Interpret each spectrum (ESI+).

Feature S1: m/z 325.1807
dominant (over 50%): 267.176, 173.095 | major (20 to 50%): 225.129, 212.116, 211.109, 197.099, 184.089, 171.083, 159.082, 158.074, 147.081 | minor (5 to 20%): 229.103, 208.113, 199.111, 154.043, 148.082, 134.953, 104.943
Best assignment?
Ion formula probably C21H25O3+. Some main peaks are unassigned, so the spectrum may be mixed. Eluted at 5.8 min.

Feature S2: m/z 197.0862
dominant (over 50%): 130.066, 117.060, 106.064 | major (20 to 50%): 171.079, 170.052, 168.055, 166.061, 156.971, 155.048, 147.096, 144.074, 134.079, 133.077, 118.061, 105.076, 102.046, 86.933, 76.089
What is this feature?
Ion formula probably C10H14ClN2+. A better scan would help confirm this. Some main peaks are unassigned, so the spectrum may be mixed. Eluted at 3.7 min.

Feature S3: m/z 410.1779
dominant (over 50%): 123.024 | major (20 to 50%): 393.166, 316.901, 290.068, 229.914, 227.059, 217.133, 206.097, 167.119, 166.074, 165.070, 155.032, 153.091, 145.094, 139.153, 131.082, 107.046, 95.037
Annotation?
[M+H]+ of C22H23F4NO2; best candidate, uncertain: Trifluperidol, O=C(CCCN1CCC(O)(c2cccc(C(F)(F)F)c2)CC1)c1ccc(F)cc1. Some main peaks are unassigned, so the spectrum may be mixed. Eluted at 4.8 min.

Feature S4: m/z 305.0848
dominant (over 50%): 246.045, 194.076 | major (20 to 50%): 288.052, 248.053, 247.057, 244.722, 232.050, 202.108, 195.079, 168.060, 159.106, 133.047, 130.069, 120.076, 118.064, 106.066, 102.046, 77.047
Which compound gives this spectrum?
The ion is C13H19Cl2N2O2+. Some main peaks are unassigned, so the spectrum may be mixed. Eluted at 3.5 min.

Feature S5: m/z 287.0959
dominant (over 50%): 168.058 [C7H10N3S+] | major (20 to 50%): 208.093, 196.073, 170.054, 146.093, 132.081 [C9H10N+], 119.075 | minor (5 to 20%): 210.068, 204.102, 194.072, 185.049 [C6H9N4OS+], 182.081, 158.096 [C11H12N+], 147.097, 144.079 [C10H10N+], 133.086, 130.066 [C9H8N+], 107.083
Annotation?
[M+H]+ of C14H14N4OS; best candidate, uncertain: 1-(1-methylindol-5-yl)-3-(3-methyl-1,2-thiazol-5-yl)urea, Cc1cc(NC(=O)Nc2ccc3c(ccn3C)c2)sn1. A better scan would help confirm this. Confidence 0.69. Eluted at 4.0 min.
Chance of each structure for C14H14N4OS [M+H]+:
  1-(1-methylindol-5-yl)-3-(3-methyl-1,2-thiazol-5-yl)urea, Cc1cc(NC(=O)Nc2ccc3c(ccn3C)c2)sn1 69%
  something else 31%

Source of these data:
MS platform: maXis
Study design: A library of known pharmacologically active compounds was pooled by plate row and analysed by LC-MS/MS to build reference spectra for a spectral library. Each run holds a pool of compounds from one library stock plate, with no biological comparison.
Sample: dose: 10 µM; extract: methanol; run type: standard
Study: NIH Pharmacologically Active Library
